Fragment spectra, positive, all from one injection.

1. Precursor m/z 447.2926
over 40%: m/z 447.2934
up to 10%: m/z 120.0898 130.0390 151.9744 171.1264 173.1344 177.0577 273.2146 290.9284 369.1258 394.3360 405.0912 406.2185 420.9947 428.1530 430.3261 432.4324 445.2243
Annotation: Tentative composition C21H44NaO8+. This ion alone may not settle the call. Eluted at 234 s.

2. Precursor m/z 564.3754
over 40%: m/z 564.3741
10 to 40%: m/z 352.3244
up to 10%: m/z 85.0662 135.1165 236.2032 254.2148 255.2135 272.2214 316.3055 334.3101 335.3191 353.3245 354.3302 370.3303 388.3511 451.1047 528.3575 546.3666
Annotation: Tentative composition C28H54NO10+. This scan alone may not settle the call. Eluted at 220 s.

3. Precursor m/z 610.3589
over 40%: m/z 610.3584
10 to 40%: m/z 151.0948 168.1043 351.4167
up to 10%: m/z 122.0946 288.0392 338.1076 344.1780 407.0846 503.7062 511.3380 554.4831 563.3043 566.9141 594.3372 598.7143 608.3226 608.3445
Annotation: Tentative composition C33H48N5O6+. This ion alone may not settle the call. Eluted at 221 s.

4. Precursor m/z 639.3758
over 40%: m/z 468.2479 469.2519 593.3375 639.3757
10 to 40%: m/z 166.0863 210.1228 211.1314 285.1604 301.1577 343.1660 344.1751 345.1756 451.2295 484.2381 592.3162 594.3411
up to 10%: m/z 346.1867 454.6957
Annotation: Likely formula C35H50N4O7 ([M+H]+, ion C35H51N4O7+). This scan alone may not settle the call. (p = 0.87). Eluted at 223 s.
Fragment ions: 166.0863 C9H12NO2+; 210.1228 C10H16N3O2+; 285.1604 C17H21N2O2+; 301.1577 C22H21O+; 343.1660 C19H23N2O4+; 344.1751 C22H22N3O+; 345.1756 C14H25N4O6+; 346.1867 C16H28NO7+; 468.2479 C26H34N3O5+; 593.3375 C33H45N4O6+ (C2H6O lost); 639.3757 C35H51N4O7+ precursor

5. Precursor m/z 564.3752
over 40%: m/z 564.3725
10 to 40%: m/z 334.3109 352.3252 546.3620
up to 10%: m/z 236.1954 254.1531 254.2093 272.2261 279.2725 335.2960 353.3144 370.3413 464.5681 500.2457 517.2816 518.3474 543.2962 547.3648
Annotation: Tentative composition C28H54NO10+. Eluted at 217 s.

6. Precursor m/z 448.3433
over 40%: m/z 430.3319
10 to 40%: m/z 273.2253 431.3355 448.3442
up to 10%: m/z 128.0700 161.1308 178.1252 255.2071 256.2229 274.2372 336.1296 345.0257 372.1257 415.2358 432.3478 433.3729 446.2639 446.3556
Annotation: The ion is C27H46NO4+. Class: Steroids and steroid derivatives. This scan alone may not settle the call. (p = 0.98). Eluted at 221 s.
Fragment ions: 430.3319 C27H44NO3+ (H2O lost); 448.3442 C27H46NO4+ precursor

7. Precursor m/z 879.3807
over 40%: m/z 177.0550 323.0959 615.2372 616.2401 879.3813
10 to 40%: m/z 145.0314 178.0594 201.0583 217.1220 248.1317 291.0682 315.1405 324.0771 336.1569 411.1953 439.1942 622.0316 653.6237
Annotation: Tentative composition C48H55N4O12+. This scan alone may not settle the call. (p = 0.72). Eluted at 228 s.
Fragment ions: 177.0550 C10H9O3+; 217.1220 C14H17O2+; 879.3813 C48H55N4O12+ precursor

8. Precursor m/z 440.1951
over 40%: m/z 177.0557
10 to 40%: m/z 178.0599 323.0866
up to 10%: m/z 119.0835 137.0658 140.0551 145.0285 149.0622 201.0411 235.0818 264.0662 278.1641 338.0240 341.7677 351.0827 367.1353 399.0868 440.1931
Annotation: Tentative composition C21H30NO9+. This scan alone may not settle the call. (p = 0.65). Eluted at 229 s.
Fragment ions: 140.0551 C3H10NO5+; 145.0285 C9H5O2+; 177.0557 C10H9O3+; 235.0818 C9H15O7+; 440.1931 C21H30NO9+ precursor

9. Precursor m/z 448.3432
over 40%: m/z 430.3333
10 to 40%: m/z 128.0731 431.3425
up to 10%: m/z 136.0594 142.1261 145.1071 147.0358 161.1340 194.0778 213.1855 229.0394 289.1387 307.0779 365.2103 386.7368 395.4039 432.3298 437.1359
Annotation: Tentative composition C27H46NO4+. Class: Steroids and steroid derivatives. (p = 0.90). Eluted at 218 s.
Fragment ions: 430.3333 C27H44NO3+ (H2O lost)

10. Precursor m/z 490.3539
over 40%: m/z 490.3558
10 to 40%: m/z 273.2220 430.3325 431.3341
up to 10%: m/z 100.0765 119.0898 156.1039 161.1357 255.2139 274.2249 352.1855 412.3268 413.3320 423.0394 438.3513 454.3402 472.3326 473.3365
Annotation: Tentative composition C29H48NO5+. (p = 0.80). Eluted at 244 s.
Fragment ions: 100.0765 C5H10NO+; 273.2220 C19H29O+; 430.3325 C27H44NO3+ (C2H4O2 lost); 490.3558 C29H48NO5+ precursor

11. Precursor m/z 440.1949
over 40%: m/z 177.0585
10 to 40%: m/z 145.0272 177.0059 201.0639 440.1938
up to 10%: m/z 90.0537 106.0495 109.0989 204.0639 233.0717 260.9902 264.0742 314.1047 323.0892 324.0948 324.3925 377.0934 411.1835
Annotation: Tentative composition C21H30NO9+. This scan alone may not settle the call. (p = 0.66). Eluted at 228 s.
Fragment ions: 106.0495 C3H8NO3+; 323.0892 C19H15O5+; 440.1938 C21H30NO9+ precursor

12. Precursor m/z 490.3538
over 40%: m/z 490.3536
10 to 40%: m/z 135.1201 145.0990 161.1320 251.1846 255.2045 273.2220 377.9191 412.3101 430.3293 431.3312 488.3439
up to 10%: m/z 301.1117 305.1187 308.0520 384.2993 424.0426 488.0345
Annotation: Tentative composition C29H48NO5+. Eluted at 242 s.

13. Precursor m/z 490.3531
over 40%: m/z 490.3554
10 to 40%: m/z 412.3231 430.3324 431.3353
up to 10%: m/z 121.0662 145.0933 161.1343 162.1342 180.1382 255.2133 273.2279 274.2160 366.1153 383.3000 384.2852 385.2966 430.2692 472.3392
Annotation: Tentative composition C29H48NO5+. This scan alone may not settle the call. (p = 0.79). Eluted at 243 s.
Fragment ions: 180.1382 C11H18NO+; 274.2160 C18H28NO+; 385.2966 C22H41O5+; 412.3231 C27H42NO2+ (C2H6O3 lost); 430.3324 C27H44NO3+ (C2H4O2 lost); 472.3392 C29H46NO4+ (H2O lost); 490.3554 C29H48NO5+ precursor

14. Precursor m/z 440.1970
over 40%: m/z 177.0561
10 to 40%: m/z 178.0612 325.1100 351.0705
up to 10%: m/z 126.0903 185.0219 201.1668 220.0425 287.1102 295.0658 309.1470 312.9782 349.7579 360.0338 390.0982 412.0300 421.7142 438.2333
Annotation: Tentative composition C27H26N3O3+. (p = 0.55). Eluted at 241 s.
Fragment ions: 126.0903 C7H12NO+; 177.0561 C10H9O3+

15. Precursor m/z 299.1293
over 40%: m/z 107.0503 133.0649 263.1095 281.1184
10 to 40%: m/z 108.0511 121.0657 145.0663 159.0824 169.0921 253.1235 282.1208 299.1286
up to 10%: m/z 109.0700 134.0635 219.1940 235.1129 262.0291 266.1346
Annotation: Tentatively Enterolactone, O=C1OCC(Cc2cccc(O)c2)C1Cc1cccc(O)c1 (C18H18O4, [M+H]+). This scan alone may not settle the call. (p = 0.54). Eluted at 230 s.
Possible structures for C18H18O4 [M+H]+ (probability): 0.54 Enterolactone, O=C1OCC(Cc2cccc(O)c2)C1Cc1cccc(O)c1; 0.06 3,4-bis[(4-hydroxyphenyl)methyl]oxolan-2-one, O=C1OCC(Cc2ccc(O)cc2)C1Cc1ccc(O)cc1; 0.40 not listed
Fragment ions: 107.0503 C7H7O+; 121.0657 C8H9O+; 133.0649 C9H9O+; 235.1129 C17H15O+ (CH2O2 + H2O lost); 253.1235 C17H17O2+ (CH2O2 lost); 281.1184 C18H17O3+ (H2O lost); 299.1286 C18H19O4+ precursor

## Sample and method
Sample origin: Homo sapiens
MS platform: impact
Study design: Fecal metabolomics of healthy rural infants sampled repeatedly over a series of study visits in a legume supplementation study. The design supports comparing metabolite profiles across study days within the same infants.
Sample metadata: clinical group: healthy; extract: ethanol-water (9:1); material: feces; time: day 24; method: C18 reverse phase, ESI positive, Maxis Impact HD
Data set: Malawi Legume Study
Keywords: Stool, metabolomics
MassIVE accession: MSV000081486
